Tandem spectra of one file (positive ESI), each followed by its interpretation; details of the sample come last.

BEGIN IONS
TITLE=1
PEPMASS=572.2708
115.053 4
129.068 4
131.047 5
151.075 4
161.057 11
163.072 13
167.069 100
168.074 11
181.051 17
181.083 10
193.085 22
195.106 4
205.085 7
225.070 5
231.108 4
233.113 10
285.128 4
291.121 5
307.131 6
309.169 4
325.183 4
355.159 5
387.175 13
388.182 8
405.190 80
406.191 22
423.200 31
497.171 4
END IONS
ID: [M+NH4]+ of C27H38O12; a weak lead is Ssioriside, COc1cc(CC(CO)C(COC2OCC(O)C(O)C2O)Cc2cc(OC)c(O)c(OC)c2)cc(OC)c1O or something close to it. Estimated probability 0.56. RT = 3.0 min.
Chance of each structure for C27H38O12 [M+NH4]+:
  Ssioriside, COc1cc(CC(CO)C(COC2OCC(O)C(O)C2O)Cc2cc(OC)c(O)c(OC)c2)cc(OC)c1O (0.56)
  not listed (0.44)
Peak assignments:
  167.069: C9H11O3+
  181.051: C12H7NO+•
  193.085: C11H13O3+
  205.085: C12H13O3+
  291.121: C16H19O5+
  307.131: C20H19O3+
  309.169: C17H25O5+
  355.159: C14H27O10+
  388.182: C14H30NO11+
  405.190: C22H29O7+
  423.200: C22H31O8+

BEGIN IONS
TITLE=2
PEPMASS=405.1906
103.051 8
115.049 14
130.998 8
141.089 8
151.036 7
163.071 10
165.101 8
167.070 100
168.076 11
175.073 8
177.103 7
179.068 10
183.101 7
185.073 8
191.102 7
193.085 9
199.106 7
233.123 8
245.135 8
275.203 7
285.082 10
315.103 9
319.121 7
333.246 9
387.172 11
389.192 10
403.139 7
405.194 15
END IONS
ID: Likely formula C22H28O7 ([M+H]+, ion C22H29O7+). Estimated probability 0.83. RT = 3.1 min.
Chance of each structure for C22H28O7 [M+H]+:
  COc1cc(CCC(=O)CC(O)CCc2cc(OC)c(O)c(OC)c2)ccc1O (0.19)
  COc1cc(CCC(=O)c2c(O)cc(O)c(CCC(C)C)c2O)cc(OC)c1O (0.05)
  not listed (0.76)
Peak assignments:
  130.998: C4H3O5+
  167.070: C9H11O3+
  183.101: C10H15O3+
  193.085: C11H13O3+
  405.194: C22H29O7+ (precursor)

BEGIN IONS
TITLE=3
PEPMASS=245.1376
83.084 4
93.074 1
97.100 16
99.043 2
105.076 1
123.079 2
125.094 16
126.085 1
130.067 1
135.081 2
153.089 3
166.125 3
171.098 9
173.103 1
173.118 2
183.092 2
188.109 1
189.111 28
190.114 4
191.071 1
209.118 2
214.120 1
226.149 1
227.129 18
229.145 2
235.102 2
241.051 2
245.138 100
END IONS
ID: Composition C12H21O5+; not identified further. This scan alone may not settle the call. RT = 3.0 min

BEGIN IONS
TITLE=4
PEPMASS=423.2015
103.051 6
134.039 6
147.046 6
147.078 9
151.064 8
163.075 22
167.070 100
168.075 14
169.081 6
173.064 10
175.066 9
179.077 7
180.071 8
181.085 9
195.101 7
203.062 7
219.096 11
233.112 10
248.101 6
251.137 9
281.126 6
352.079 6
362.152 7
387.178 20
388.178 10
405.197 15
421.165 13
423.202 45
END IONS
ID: Ion formula probably C22H31O8+. Another ion of the same compound would help confirm this. Estimated probability 0.80. RT = 3.1 min.
Peak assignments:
  163.075: C10H11O2+
  167.070: C9H11O3+
  181.085: C10H13O3+
  195.101: C11H15O3+
  387.178: C22H27O6+
  423.202: C22H31O8+ (precursor)

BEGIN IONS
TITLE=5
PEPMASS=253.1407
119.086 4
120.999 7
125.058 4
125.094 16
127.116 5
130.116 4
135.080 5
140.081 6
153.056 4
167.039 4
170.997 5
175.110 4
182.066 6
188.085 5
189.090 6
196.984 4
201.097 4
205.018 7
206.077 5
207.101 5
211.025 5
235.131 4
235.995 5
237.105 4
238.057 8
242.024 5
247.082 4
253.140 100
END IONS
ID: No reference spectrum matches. No formula scored well. By mass alone: 140.081 C6H10N3O+. RT = 3.1 min

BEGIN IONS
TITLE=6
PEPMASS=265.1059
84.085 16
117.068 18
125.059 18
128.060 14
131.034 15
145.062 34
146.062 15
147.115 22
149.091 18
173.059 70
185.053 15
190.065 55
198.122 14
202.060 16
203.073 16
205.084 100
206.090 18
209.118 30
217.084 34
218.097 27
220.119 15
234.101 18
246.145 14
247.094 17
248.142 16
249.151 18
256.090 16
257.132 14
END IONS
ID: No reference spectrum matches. No formula scored well. Losses from the precursor: C2H4O2 to 205.084. By mass alone: 149.091 C5H13N2O3+. RT = 3.1 min

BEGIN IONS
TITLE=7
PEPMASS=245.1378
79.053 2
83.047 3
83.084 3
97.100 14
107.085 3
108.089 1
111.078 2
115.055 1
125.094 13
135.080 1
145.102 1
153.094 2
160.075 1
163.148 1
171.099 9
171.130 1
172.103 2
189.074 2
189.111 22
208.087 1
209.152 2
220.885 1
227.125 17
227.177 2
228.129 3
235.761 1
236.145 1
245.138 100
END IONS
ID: Composition C12H21O5+; not identified further. This scan alone may not settle the call. RT = 3.0 min

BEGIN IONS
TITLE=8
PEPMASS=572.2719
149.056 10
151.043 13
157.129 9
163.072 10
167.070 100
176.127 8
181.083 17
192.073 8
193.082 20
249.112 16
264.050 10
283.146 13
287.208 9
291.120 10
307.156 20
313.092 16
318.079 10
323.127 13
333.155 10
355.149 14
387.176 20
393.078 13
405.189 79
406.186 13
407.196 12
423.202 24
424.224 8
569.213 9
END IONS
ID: Ion formula probably C27H42NO12+. Estimated probability 0.60. RT = 3.1 min.
Chance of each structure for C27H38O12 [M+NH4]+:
  Ssioriside, COc1cc(CC(CO)C(COC2OCC(O)C(O)C2O)Cc2cc(OC)c(O)c(OC)c2)cc(OC)c1O (0.38)
  not listed (0.62)
Peak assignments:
  167.070: C9H11O3+
  176.127: C8H18NO3+
  249.112: C14H17O4+
  264.050: C12H10NO6+
  283.146: C22H19+
  307.156: C20H21NO2+•
  313.092: C14H17O8+
  333.155: C15H25O8+
  405.189: C22H29O7+
  406.186: C21H28NO7+
  423.202: C22H31O8+

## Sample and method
Source: Homo sapiens
Acquired on: maXis
Study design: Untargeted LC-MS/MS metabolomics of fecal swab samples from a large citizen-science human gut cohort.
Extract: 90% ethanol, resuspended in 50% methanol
Material: feces
Data set: AmericanGut3K dataset
